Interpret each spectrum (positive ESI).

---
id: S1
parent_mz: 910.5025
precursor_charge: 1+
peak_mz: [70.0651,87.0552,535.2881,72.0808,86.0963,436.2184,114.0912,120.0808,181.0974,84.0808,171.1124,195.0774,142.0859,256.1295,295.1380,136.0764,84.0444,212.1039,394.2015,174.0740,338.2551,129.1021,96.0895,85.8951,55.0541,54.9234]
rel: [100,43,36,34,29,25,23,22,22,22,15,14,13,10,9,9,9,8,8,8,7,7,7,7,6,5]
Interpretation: Small ions: 171.1124 C8H15N2O2+, 142.0859 C7H12NO2+, 129.1021 C6H13N2O+, 120.0808 C8H10N+, 114.0912 C6H12NO+, 87.0552 C3H7N2O+, 86.0963 C5H12N+, 84.0808 C5H10N+, 84.0444 C4H6NO+, 72.0808 C4H10N+, 70.0651 C4H8N+, 55.0541 C4H7+. Often a marker: 120.0808 (phenylalanine immonium), 86.0963 (leucine or isoleucine immonium), 84.0808 (lysine or pipecolate immonium); isomers are possible. Formula: undetermined. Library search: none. tR 324 s.

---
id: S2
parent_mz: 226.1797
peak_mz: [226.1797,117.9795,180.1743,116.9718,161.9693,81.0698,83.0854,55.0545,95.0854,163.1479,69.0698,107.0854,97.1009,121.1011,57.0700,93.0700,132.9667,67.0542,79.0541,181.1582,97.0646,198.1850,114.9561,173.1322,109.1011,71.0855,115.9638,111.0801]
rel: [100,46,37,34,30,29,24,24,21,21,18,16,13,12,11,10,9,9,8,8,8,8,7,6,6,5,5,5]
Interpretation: Ion formula probably C13H24NO2+. tR 327 s.
Candidates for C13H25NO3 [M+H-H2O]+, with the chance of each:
  13-amino-13-oxotridecanoic acid, NC(=O)CCCCCCCCCCCC(=O)O (in silico) 11%
  none of these 89%
Assigned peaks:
  226.1797 = C13H24NO2+ precursor
  198.1850 = C12H24NO+
  181.1582 = C12H21O+
  180.1743 = C12H22N+
  173.1322 = C13H17+
  163.1479 = C12H19+
  121.1011 = C9H13+
  111.0801 = C7H11O+
  109.1011 = C8H13+
  107.0854 = C8H11+
  97.1009 = C7H13+
  97.0646 = C6H9O+
  95.0854 = C7H11+
  93.0700 = C7H9+
  83.0854 = C6H11+
  81.0698 = C6H9+
  79.0541 = C6H7+
  71.0855 = C5H11+
  69.0698 = C5H9+
  67.0542 = C5H7+
  57.0700 = C4H9+
  55.0545 = C4H7+

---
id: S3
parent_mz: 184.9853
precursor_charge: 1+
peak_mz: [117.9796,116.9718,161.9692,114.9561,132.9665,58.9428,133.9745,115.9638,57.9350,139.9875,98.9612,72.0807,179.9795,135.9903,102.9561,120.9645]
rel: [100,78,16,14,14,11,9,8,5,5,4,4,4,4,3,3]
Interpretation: Likely inorganic or metal-containing ion. tR 328 s.

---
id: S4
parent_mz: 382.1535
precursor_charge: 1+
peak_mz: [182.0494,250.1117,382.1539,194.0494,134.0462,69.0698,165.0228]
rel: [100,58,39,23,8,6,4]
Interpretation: [M+H]+ of C16H23N5O4S, probably CSc1nc(NCC=C(C)C)c2ncn(C3OC(CO)C(O)C3O)c2n1. tR 330 s.
Candidates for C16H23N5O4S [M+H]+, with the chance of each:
  CSc1nc(NCC=C(C)C)c2ncn(C3OC(CO)C(O)C3O)c2n1 78%
  none of these 22%
Assigned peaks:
  382.1539 = C16H24N5O4S+ precursor
  250.1117 = C11H16N5S+
  194.0494 = C7H8N5S+
  182.0494 = C6H8N5S+
  134.0462 = C5H4N5+
  69.0698 = C5H9+

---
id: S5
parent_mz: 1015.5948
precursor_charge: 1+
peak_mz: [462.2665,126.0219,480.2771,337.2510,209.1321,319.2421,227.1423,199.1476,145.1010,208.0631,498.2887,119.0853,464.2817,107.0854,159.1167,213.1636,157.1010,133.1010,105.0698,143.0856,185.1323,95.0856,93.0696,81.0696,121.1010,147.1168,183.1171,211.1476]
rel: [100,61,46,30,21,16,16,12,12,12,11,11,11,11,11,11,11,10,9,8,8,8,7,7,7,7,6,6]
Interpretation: Small ions: 159.1167 C12H15+, 157.1010 C12H13+, 147.1168 C11H15+, 145.1010 C11H13+, 143.0856 C11H11+, 133.1010 C10H13+, 121.1010 C9H13+, 119.0853 C9H11+, 107.0854 C8H11+, 105.0698 C8H9+, 95.0856 C7H11+, 93.0696 C7H9+, 81.0696 C6H9+. Formula: undetermined. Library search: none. tR 331 s.

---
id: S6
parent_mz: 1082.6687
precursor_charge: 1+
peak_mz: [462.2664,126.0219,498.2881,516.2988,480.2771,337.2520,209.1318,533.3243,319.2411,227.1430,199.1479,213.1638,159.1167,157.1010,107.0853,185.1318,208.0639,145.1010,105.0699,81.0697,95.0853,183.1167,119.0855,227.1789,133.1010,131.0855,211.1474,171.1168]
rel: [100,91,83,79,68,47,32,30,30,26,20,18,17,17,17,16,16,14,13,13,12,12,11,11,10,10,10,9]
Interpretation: Small ions: 171.1168 C13H15+, 159.1167 C12H15+, 157.1010 C12H13+, 145.1010 C11H13+, 133.1010 C10H13+, 131.0855 C10H11+, 119.0855 C9H11+, 107.0853 C8H11+, 105.0699 C8H9+, 95.0853 C7H11+, 81.0697 C6H9+. Formula: undetermined. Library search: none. tR 332 s.

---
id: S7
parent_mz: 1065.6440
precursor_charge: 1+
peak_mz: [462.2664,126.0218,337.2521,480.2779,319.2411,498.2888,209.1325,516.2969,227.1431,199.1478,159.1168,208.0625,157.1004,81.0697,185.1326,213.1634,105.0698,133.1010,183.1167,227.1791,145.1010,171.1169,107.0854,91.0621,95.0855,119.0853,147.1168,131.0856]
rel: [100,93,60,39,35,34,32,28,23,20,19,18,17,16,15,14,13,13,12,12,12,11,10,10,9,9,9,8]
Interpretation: Small ions: 171.1169 C13H15+, 159.1168 C12H15+, 147.1168 C11H15+, 145.1010 C11H13+, 133.1010 C10H13+, 131.0856 C10H11+, 119.0853 C9H11+, 107.0854 C8H11+, 105.0698 C8H9+, 95.0855 C7H11+, 81.0697 C6H9+. Formula: undetermined. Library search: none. tR 332 s.

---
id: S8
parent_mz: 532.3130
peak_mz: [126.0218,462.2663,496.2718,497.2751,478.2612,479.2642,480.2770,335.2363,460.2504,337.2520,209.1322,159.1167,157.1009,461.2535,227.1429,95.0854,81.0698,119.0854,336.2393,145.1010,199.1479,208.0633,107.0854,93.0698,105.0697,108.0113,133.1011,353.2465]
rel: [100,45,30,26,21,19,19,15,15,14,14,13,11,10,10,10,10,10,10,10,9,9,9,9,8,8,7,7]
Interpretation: Ion C26H47N2O7S+, likely [M+NH4]+ of C26H43NO7S; structure open. The selected precursor is its M+1 isotope peak. tR 333 s.

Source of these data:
Sample origin: Mus musculus
Acquired on: Q Exactive
Preparation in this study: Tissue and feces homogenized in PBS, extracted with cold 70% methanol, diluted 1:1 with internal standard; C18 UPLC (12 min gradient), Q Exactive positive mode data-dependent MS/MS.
Material: duodenum
Genotype: wild type
Extract: 70% methanol
Data set: BAAT knockout mouse metabolome
Tags: Mouse, bile acid, BAAT
MassIVE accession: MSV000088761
